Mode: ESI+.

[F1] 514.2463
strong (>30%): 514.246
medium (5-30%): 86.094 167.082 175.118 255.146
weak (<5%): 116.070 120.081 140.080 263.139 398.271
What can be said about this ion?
C21H36N7O6S+; most likely C21H35N7O6S as [M+H]+. No structure assigned. This scan alone may not settle the call. Eluted at 103 s.
Annotated peaks: 116.070: C5H10NO2+ | 175.118: C6H15N4O2+ | 263.139: C14H19N2O3+ | 398.271: C18H36N7OS+ | 514.246: C21H36N7O6S+ (precursor)

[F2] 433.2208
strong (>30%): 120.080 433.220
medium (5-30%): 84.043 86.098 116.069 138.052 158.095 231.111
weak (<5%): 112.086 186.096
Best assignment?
Best ion formula, uncertain: C20H29N6O5+. Eluted at 103 s.
Possible structures for C20H28N6O5 [M+H]+ (probability): 0.20 PyroGlu-Phe-Arg, NC(N)=NCCCC(NC(=O)C(Cc1ccccc1)NC(=O)C1CCC(=O)N1)C(=O)O | 0.80 other
Annotated peaks: 84.043: C4H6NO+ | 112.086: C5H10N3+ | 158.095: C11H12N+ | 231.111: C13H15N2O2+ | 433.220: C20H29N6O5+ (precursor)

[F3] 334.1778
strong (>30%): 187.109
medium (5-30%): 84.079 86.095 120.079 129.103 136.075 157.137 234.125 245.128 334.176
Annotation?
Best ion formula, uncertain: C17H24N3O4+. This scan alone may not settle the call. Eluted at 104 s.
Possible structures for C17H23N3O4 [M+H]+ (probability): 0.23 Phe-Pro-Ala, CC(NC(=O)C1CCCN1C(=O)C(N)Cc1ccccc1)C(=O)O | 0.77 other
Annotated peaks: 86.095: C5H12N+ | 136.075: C8H10NO+ | 187.109: C11H13N3+• | 234.125: C14H18O3+• | 245.128: C14H17N2O2+ (loss of C3H7NO2) | 334.176: C17H24N3O4+ (precursor)

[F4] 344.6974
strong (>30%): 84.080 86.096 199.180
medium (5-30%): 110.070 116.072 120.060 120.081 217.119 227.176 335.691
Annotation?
Low-mass fragments fit 86.096 C5H12N+, 84.080 C5H10N+. Possible markers: 86.096 (leucine or isoleucine immonium), 84.080 (lysine or pipecolate immonium). Eluted at 104 s.

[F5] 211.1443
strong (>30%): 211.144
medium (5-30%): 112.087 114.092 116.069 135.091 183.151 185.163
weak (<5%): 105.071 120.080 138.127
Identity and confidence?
Best ion formula, uncertain: C11H19N2O2+. Eluted at 105 s.

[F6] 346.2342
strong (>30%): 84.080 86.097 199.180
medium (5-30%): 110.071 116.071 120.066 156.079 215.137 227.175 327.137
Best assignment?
C16H32N3O5+; most likely C16H31N3O5 as [M+H]+. No structure assigned. Class: Polypeptides. This scan alone may not settle the call. Eluted at 106 s.
Annotated peaks: 84.080: C5H10N+ | 86.097: C5H12N+ | 110.071: C5H8N3+ | 116.071: C5H10NO2+ | 199.180: C11H23N2O+ | 215.137: C10H19N2O3+ | 227.175: C12H23N2O2+

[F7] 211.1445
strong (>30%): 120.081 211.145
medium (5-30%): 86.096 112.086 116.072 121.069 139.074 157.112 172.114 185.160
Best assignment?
Best ion formula, uncertain: C11H19N2O2+. Eluted at 106 s.

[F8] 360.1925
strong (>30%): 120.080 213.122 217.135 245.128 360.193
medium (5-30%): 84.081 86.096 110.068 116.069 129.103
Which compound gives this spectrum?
Best ion formula, uncertain: C19H26N3O4+. This scan alone may not settle the call. Eluted at 107 s.
Possible structures for C19H25N3O4 [M+H]+ (probability): 0.24 Phe-Pro-Pro, NC(Cc1ccccc1)C(=O)N1CCCC1C(=O)N1CCCC1C(=O)O | 0.10 Pro-Phe-Pro, O=C(NC(Cc1ccccc1)C(=O)N1CCCC1C(=O)O)C1CCCN1 | 0.66 other
Annotated peaks: 84.081: C5H10N+ | 86.096: C5H12N+ | 129.103: C6H13N2O+ | 213.122: C10H17N2O3+ | 245.128: C14H17N2O2+

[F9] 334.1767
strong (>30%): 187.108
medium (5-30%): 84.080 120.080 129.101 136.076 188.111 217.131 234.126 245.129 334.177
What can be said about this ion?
Best ion formula, uncertain: C17H24N3O4+. Eluted at 107 s.
Possible structures for C17H23N3O4 [M+H]+ (probability): 0.38 Phe-Pro-Ala, CC(NC(=O)C1CCCN1C(=O)C(N)Cc1ccccc1)C(=O)O | 0.05 NC(Cc1ccccc1)C(=O)N1CCC(C(=O)NCC(=O)O)CC1 | 0.57 other
Annotated peaks: 84.080: C5H10N+ | 129.101: C6H13N2O+ | 136.076: C8H10NO+ | 187.108: C8H15N2O3+ | 217.131: C13H17N2O+ | 234.126: C14H18O3+• | 245.129: C14H17N2O2+ (loss of C3H7NO2) | 334.177: C17H24N3O4+ (precursor)

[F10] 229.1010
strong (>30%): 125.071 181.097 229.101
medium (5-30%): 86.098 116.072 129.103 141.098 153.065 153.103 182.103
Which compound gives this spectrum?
C10H17N2O2S+; most likely C10H16N2O2S as [M+H]+. No structure assigned. This scan alone may not settle the call. Eluted at 107 s.
Possible structures for C10H16N2O2S [M+H]+ (probability): 0.20 cyclo(methionylpropyl), CSCCC1NC(=O)C2CCCN2C1=O | 0.80 other
Annotated peaks: 125.071: C6H9N2O+ | 153.065: C7H9N2O2+ (loss of C3H8S) | 181.097: C9H13N2O2+ (loss of CH4S) | 229.101: C10H17N2O2S+ (precursor)

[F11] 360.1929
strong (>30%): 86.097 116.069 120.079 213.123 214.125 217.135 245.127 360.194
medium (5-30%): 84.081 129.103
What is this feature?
Low-mass fragments fit 129.103 C6H13N2O+, 116.069 C5H10NO2+, 86.097 C5H12N+, 84.081 C5H10N+. Possible markers: 86.097 (leucine or isoleucine immonium), 84.081 (lysine or pipecolate immonium). Eluted at 108 s.

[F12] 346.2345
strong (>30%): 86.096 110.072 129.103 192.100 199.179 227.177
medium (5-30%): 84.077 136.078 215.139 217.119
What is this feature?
C16H32N3O5+; most likely C16H31N3O5 as [M+H]+. No structure assigned. Class: Polypeptides. This scan alone may not settle the call. Eluted at 108 s.
Annotated peaks: 86.096: C5H12N+ | 110.072: C5H8N3+ | 199.179: C11H23N2O+ | 215.139: C10H19N2O3+ | 217.119: C9H17N2O4+

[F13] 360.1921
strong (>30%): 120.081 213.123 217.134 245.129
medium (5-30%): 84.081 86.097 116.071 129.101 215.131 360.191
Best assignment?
Best ion formula, uncertain: C19H26N3O4+. This scan alone may not settle the call. Eluted at 109 s.
Possible structures for C19H25N3O4 [M+H]+ (probability): 0.24 Phe-Pro-Pro, NC(Cc1ccccc1)C(=O)N1CCCC1C(=O)N1CCCC1C(=O)O | 0.10 Pro-Phe-Pro, O=C(NC(Cc1ccccc1)C(=O)N1CCCC1C(=O)O)C1CCCN1 | 0.66 other
Annotated peaks: 84.081: C5H10N+ | 86.097: C5H12N+ | 116.071: C5H10NO2+ | 213.123: C10H17N2O3+ | 215.131: C14H17NO+• | 217.134: C13H17N2O+ | 245.129: C14H17N2O2+ | 360.191: C19H26N3O4+ (precursor)

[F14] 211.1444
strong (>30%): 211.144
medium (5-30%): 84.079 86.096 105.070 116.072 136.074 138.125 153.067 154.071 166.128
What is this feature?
Best ion formula, uncertain: C11H19N2O2+. Eluted at 109 s.

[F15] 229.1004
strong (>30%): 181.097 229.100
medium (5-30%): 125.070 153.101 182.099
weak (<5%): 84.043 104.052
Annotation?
Tentatively cyclo(methionylpropyl), CSCCC1NC(=O)C2CCCN2C1=O or a related isomer (C10H16N2O2S, [M+H]+). Eluted at 109 s.
Possible structures for C10H16N2O2S [M+H]+ (probability): 0.60 cyclo(methionylpropyl), CSCCC1NC(=O)C2CCCN2C1=O | 0.40 other
Annotated peaks: 125.070: C6H9N2O+ | 153.101: C8H13N2O+ (loss of C2H4OS) | 181.097: C9H13N2O2+ (loss of CH4S) | 229.100: C10H17N2O2S+ (precursor)

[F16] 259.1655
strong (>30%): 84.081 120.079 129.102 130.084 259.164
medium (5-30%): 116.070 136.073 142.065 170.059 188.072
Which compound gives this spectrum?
Best ion formula, uncertain: C12H23N2O4+. Class: Carboxylic acids and derivatives. Eluted at 109 s.
Possible structures for C12H22N2O4 [M+H]+ (probability): 0.15 N6-Cyclopentyloxycarbon-yl-lysine (Cyc), NC(CCCCNC(=O)OC1CCCC1)C(=O)O | 0.85 other
Annotated peaks: 84.081: C5H10N+ | 116.070: C5H10NO2+ | 129.102: C6H13N2O+ | 142.065: C10H8N+ | 259.164: C12H23N2O4+ (precursor)

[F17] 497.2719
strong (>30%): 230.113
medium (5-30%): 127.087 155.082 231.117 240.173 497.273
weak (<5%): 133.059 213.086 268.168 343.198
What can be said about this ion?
Tentatively CCC(C)C(NC(=O)C1CCCN1C(=O)CN)C(=O)N1CCCC1C(=O)NC(CC(N)=O)C(=O)O or a related isomer (C22H36N6O7, [M+H]+). Eluted at 109 s.
Possible structures for C22H36N6O7 [M+H]+ (probability): 0.30 CCC(C)C(NC(=O)C1CCCN1C(=O)CN)C(=O)N1CCCC1C(=O)NC(CC(N)=O)C(=O)O | 0.10 CC(C)CC(NC(=O)C1CCCN1C(=O)CN)C(=O)N1CCCC1C(=O)NC(CC(N)=O)C(=O)O (in silico) | 0.60 other
Annotated peaks: 127.087: C6H11N2O+ | 155.082: C7H11N2O2+ | 230.113: C9H16N3O4+ | 240.173: C17H22N+ | 268.168: C18H22NO+ | 497.273: C22H37N6O7+ (precursor)

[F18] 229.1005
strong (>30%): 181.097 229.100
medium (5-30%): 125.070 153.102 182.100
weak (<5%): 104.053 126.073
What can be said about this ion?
Tentatively cyclo(methionylpropyl), CSCCC1NC(=O)C2CCCN2C1=O or a related isomer (C10H16N2O2S, [M+H]+). Eluted at 110 s.
Possible structures for C10H16N2O2S [M+H]+ (probability): 0.60 cyclo(methionylpropyl), CSCCC1NC(=O)C2CCCN2C1=O | 0.40 other
Annotated peaks: 125.070: C6H9N2O+ | 153.102: C8H13N2O+ (loss of C2H4OS) | 181.097: C9H13N2O2+ (loss of CH4S) | 229.100: C10H17N2O2S+ (precursor)

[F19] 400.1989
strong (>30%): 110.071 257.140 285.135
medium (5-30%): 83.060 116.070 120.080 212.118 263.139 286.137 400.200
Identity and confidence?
Likely NC(Cc1cnc[nH]1)C(=O)NC(Cc1ccccc1)C(=O)N1CCCC1C(=O)O or a close isomer (C20H25N5O4, [M+H]+). Class: Carboxylic acids and derivatives. Eluted at 110 s.
Possible structures for C20H25N5O4 [M+H]+ (probability): 0.73 NC(Cc1cnc[nH]1)C(=O)NC(Cc1ccccc1)C(=O)N1CCCC1C(=O)O | 0.27 other
Annotated peaks: 83.060: C4H7N2+ | 110.071: C5H8N3+ | 116.070: C5H10NO2+ | 212.118: C13H14N3+ | 257.140: C14H17N4O+ | 263.139: C14H19N2O3+ | 400.200: C20H26N5O4+ (precursor)

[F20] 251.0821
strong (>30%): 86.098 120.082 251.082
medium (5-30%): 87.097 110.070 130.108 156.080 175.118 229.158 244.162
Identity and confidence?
Best ion formula, uncertain: C10H16N2NaO2S+. Another ion of the same compound would help confirm this. Eluted at 111 s.

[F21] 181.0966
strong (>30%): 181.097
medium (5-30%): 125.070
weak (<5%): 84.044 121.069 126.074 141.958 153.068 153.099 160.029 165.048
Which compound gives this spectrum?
Composition C9H13N2O2+; not identified further. This scan alone may not settle the call. Eluted at 111 s.
Annotated peaks: 84.044: C4H6NO+ (loss of C5H7NO) | 125.070: C6H9N2O+ (loss of C3H4O) | 181.097: C9H13N2O2+ (precursor)

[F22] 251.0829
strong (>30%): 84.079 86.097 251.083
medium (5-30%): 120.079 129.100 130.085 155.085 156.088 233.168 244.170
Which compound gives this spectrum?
C10H16N2NaO2S+; most likely C10H16N2O2S as [M+Na]+. No structure assigned. Another ion of the same compound would help confirm this. Eluted at 112 s.
Annotated peaks: 84.079: C5H10N+ | 86.097: C5H12N+ | 251.083: C10H16N2NaO2S+ (precursor)

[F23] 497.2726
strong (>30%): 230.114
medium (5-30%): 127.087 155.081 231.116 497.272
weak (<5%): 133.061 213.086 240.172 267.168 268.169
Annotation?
Tentatively CCC(C)C(NC(=O)C1CCCN1C(=O)CN)C(=O)N1CCCC1C(=O)NC(CC(N)=O)C(=O)O or a related isomer (C22H36N6O7, [M+H]+). Eluted at 112 s.
Possible structures for C22H36N6O7 [M+H]+ (probability): 0.30 CCC(C)C(NC(=O)C1CCCN1C(=O)CN)C(=O)N1CCCC1C(=O)NC(CC(N)=O)C(=O)O | 0.10 CC(C)CC(NC(=O)C1CCCN1C(=O)CN)C(=O)N1CCCC1C(=O)NC(CC(N)=O)C(=O)O (in silico) | 0.60 other
Annotated peaks: 127.087: C6H11N2O+ | 155.081: C7H11N2O2+ | 230.114: C9H16N3O4+ | 240.172: C17H22N+ | 268.169: C18H22NO+ | 497.272: C22H37N6O7+ (precursor)

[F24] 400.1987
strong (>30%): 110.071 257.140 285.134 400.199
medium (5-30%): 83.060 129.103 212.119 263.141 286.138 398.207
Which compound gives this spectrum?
Likely NC(Cc1cnc[nH]1)C(=O)NC(Cc1ccccc1)C(=O)N1CCCC1C(=O)O or a close isomer (C20H25N5O4, [M+H]+). Eluted at 112 s.
Possible structures for C20H25N5O4 [M+H]+ (probability): 0.72 NC(Cc1cnc[nH]1)C(=O)NC(Cc1ccccc1)C(=O)N1CCCC1C(=O)O | 0.28 other
Annotated peaks: 83.060: C4H7N2+ | 110.071: C5H8N3+ | 212.119: C15H16O+• | 285.134: C15H17N4O2+ | 400.199: C20H26N5O4+ (precursor)

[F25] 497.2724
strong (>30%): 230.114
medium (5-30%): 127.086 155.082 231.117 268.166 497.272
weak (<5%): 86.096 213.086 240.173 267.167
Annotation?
Tentatively CCC(C)C(NC(=O)C1CCCN1C(=O)CN)C(=O)N1CCCC1C(=O)NC(CC(N)=O)C(=O)O or a related isomer (C22H36N6O7, [M+H]+). Eluted at 113 s.
Possible structures for C22H36N6O7 [M+H]+ (probability): 0.30 CCC(C)C(NC(=O)C1CCCN1C(=O)CN)C(=O)N1CCCC1C(=O)NC(CC(N)=O)C(=O)O | 0.10 CC(C)CC(NC(=O)C1CCCN1C(=O)CN)C(=O)N1CCCC1C(=O)NC(CC(N)=O)C(=O)O (in silico) | 0.60 other
Annotated peaks: 127.086: C6H11N2O+ | 155.082: C7H11N2O2+ | 230.114: C9H16N3O4+ | 240.173: C17H22N+ | 497.272: C22H37N6O7+ (precursor)

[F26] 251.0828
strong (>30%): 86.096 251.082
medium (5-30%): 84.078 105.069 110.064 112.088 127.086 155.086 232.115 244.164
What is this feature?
Best ion formula, uncertain: C10H16N2NaO2S+. Another ion of the same compound would help confirm this. Eluted at 113 s.

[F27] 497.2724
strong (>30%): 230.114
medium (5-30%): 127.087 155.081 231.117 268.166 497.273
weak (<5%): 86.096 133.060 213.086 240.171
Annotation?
Tentatively CCC(C)C(NC(=O)C1CCCN1C(=O)CN)C(=O)N1CCCC1C(=O)NC(CC(N)=O)C(=O)O or a related isomer (C22H36N6O7, [M+H]+). Eluted at 114 s.
Possible structures for C22H36N6O7 [M+H]+ (probability): 0.30 CCC(C)C(NC(=O)C1CCCN1C(=O)CN)C(=O)N1CCCC1C(=O)NC(CC(N)=O)C(=O)O | 0.10 CC(C)CC(NC(=O)C1CCCN1C(=O)CN)C(=O)N1CCCC1C(=O)NC(CC(N)=O)C(=O)O (in silico) | 0.60 other
Annotated peaks: 127.087: C6H11N2O+ | 155.081: C7H11N2O2+ | 230.114: C9H16N3O4+ | 240.171: C12H22N3O2+ | 268.166: C13H22N3O3+ | 497.273: C22H37N6O7+ (precursor)

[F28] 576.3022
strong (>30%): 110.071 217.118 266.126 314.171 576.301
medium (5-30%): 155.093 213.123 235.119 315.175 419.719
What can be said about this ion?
Best ion formula, uncertain: C28H42N5O8+. This scan alone may not settle the call. Eluted at 115 s.
Annotated peaks: 110.071: C5H8N3+ | 155.093: C6H11N4O+ | 213.123: C10H17N2O3+ | 217.118: C9H17N2O4+ | 235.119: C11H15N4O2+ | 576.301: C28H42N5O8+ (precursor)

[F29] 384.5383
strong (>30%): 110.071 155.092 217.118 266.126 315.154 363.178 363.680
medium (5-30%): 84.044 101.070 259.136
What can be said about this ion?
Low-mass fragments fit 101.070 C4H9N2O+, 84.044 C4H6NO+. Possible markers: 84.044 (glutamate or glutamine fragment). Eluted at 115 s.

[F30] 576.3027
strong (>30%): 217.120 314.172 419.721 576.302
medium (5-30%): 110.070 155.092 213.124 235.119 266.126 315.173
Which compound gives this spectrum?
Best ion formula, uncertain: C28H42N5O8+. This scan alone may not settle the call. Eluted at 116 s.
Annotated peaks: 110.070: C5H8N3+ | 155.092: C6H11N4O+ | 213.124: C10H17N2O3+ | 217.120: C12H15N3O+• | 235.119: C11H15N4O2+ | 576.302: C28H42N5O8+ (precursor)

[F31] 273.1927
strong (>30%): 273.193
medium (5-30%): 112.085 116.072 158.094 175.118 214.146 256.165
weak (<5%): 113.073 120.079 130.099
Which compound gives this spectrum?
Tentatively Arg-C6:0, CCCCCC(=O)NC(CCCNC(=N)N)C(=O)O or a related isomer (C12H24N4O3, [M+H]+). The candidate was generated in silico. Eluted at 116 s.
Possible structures for C12H24N4O3 [M+H]+ (probability): 0.62 Arg-C6:0, CCCCCC(=O)NC(CCCNC(=N)N)C(=O)O (in silico) | 0.38 other
Annotated peaks: 112.085: C5H10N3+ | 175.118: C6H15N4O2+ (loss of C6H10O) | 256.165: C12H22N3O3+ (loss of NH3) | 273.193: C12H25N4O3+ (precursor)

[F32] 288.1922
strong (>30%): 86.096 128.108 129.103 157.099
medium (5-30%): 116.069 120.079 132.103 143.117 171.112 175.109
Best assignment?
Best ion formula, uncertain: C13H26N3O4+. Class: Carboxylic acids and derivatives. Eluted at 117 s.
Possible structures for C13H25N3O4 [M+H]+ (probability): 0.10 Leu-Gly-Val, CC(C)CC(N)C(=O)NCC(=O)NC(C(=O)O)C(C)C | 0.06 Gly-Ile-Val, CCC(C)C(NC(=O)CN)C(=O)NC(C(=O)O)C(C)C | 0.06 CCCCC(NC(=O)C(CC(C)C)NC(N)=O)C(=O)O | 0.04 Gly-Val-Leu, CC(C)CC(NC(=O)C(NC(=O)CN)C(C)C)C(=O)O | 0.03 Gly-Val-Ile, CCC(C)C(NC(=O)C(NC(=O)CN)C(C)C)C(=O)O | 0.71 other
Annotated peaks: 86.096: C5H12N+ | 129.103: C6H13N2O+ | 143.117: C7H15N2O+ | 171.112: C8H15N2O2+ | 175.109: C10H13N3+•

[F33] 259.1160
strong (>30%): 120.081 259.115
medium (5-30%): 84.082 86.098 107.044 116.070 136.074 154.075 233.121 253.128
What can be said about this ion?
Low-mass fragments fit 116.070 C5H10NO2+. Eluted at 118 s.

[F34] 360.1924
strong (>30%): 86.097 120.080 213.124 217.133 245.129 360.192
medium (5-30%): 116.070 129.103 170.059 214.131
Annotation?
Tentatively Phe-Pro-Pro, NC(Cc1ccccc1)C(=O)N1CCCC1C(=O)N1CCCC1C(=O)O or a related isomer (C19H25N3O4, [M+H]+). Eluted at 118 s.
Possible structures for C19H25N3O4 [M+H]+ (probability): 0.69 Phe-Pro-Pro, NC(Cc1ccccc1)C(=O)N1CCCC1C(=O)N1CCCC1C(=O)O | 0.31 other
Annotated peaks: 86.097: C5H12N+ | 116.070: C5H10NO2+ | 129.103: C6H13N2O+ | 170.059: C11H8NO+ | 213.124: C10H17N2O3+ | 217.133: C13H17N2O+ | 245.129: C14H17N2O2+ | 360.192: C19H26N3O4+ (precursor)

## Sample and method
Source given for the study: Homo sapiens
MS platform: maXis
Run details: medium: tryptic soy broth; setting: anaerobic; method: C18 reverse phase, positive ESI, maXis Impact HD; material: culture supernatant; strain: Bacteroides dorei CL02T12C06; extract: SPE, 100% methanol elution
Dataset: HMP cultures full set
